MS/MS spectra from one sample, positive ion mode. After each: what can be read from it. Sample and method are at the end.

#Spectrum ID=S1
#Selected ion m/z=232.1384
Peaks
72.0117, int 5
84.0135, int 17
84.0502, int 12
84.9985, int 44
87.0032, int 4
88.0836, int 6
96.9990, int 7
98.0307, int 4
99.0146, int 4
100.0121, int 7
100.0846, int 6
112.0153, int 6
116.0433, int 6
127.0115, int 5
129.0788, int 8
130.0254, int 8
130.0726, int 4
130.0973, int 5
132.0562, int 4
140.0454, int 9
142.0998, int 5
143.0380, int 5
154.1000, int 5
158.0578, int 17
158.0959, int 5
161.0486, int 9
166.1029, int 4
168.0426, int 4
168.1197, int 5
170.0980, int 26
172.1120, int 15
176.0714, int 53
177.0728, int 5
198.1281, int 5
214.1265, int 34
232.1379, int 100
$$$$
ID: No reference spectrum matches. No confident formula. Losses from the precursor: H2O to 214.1265. By mass alone: 130.0973 C5H12N3O+. Retention time: 0.5 min.

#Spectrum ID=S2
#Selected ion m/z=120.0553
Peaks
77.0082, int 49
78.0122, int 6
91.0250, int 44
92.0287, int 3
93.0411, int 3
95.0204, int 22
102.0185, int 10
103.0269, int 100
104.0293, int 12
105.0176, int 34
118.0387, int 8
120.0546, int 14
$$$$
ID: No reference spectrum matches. No confident formula. Retention time: 0.5 min.

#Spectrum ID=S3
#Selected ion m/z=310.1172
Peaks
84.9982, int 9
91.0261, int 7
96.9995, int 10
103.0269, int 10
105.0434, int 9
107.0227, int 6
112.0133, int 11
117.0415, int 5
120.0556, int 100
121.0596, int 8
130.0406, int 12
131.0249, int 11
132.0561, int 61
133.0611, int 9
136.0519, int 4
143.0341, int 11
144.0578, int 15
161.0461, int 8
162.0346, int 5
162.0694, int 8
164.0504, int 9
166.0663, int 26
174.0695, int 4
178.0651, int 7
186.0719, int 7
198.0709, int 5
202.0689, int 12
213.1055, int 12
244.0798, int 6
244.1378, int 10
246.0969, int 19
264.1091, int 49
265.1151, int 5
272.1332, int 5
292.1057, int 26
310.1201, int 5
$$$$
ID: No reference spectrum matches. No confident formula. Losses from the precursor: H2O to 292.1057. By mass alone: 120.0556 C6H6N3+. Retention time: 0.6 min.

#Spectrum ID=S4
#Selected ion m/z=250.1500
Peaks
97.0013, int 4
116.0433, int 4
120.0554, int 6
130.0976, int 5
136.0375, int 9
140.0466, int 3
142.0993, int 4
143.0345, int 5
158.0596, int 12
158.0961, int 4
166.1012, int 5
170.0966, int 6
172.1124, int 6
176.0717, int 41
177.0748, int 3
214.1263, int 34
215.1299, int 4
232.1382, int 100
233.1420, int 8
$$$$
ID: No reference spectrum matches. No confident formula. Losses from the precursor: H2O to 232.1382. Retention time: 0.6 min.

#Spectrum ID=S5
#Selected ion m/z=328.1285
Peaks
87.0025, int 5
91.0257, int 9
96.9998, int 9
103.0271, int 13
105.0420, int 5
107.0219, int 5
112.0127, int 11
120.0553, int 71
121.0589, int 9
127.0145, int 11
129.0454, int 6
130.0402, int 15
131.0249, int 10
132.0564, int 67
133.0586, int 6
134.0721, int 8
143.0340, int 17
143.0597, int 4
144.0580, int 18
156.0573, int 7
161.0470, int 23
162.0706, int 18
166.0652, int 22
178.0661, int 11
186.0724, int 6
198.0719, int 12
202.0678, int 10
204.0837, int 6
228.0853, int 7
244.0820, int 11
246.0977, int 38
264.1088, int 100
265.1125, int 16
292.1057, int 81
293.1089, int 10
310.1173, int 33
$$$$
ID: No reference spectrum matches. No confident formula. Losses from the precursor: H2O to 310.1173, 2 H2O to 292.1057. By mass alone: 120.0553 C6H6N3+. Retention time: 0.6 min.

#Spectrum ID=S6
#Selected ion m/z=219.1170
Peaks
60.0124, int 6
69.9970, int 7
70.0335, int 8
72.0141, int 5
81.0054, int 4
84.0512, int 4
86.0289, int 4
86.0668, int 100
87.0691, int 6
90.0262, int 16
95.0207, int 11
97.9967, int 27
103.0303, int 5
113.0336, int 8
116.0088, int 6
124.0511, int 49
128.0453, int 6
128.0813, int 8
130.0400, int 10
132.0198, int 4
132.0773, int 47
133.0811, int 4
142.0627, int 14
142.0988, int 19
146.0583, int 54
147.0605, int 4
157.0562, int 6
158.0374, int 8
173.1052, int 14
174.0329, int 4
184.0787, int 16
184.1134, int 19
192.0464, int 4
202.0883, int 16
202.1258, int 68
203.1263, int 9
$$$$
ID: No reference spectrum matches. No confident formula. Losses from the precursor: H2O + NH3 to 184.0787. Retention time: 0.6 min.

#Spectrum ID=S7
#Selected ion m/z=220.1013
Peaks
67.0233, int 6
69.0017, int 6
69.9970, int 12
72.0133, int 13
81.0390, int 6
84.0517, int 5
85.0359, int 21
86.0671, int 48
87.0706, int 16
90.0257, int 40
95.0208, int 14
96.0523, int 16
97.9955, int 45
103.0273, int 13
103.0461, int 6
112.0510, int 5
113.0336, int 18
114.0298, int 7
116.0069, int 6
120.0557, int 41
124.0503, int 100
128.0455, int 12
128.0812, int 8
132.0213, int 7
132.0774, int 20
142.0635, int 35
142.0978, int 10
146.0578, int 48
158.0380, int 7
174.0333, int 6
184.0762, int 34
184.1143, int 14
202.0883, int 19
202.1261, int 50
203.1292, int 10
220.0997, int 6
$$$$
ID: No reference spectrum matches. No confident formula. Retention time: 0.7 min.

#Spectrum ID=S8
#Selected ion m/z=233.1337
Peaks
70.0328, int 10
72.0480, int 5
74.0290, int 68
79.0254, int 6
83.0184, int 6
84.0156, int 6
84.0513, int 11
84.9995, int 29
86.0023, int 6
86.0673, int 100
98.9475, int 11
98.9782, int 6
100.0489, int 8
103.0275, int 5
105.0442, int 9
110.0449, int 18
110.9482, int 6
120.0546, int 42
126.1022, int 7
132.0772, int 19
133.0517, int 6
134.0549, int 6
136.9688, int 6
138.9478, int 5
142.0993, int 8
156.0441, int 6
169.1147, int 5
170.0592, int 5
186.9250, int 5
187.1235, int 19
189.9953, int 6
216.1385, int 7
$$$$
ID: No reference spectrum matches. No confident formula. Retention time: 0.7 min.

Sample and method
Source given for the study: Several mushrooms species
Instrument: impact HD
Study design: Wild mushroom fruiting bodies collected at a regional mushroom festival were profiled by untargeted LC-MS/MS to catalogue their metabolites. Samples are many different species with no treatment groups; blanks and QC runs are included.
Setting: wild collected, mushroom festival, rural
Material: mushroom fruiting body tissue
Extract: methanol
Title: Mount Pisgah Mushrooms 2019 Samples
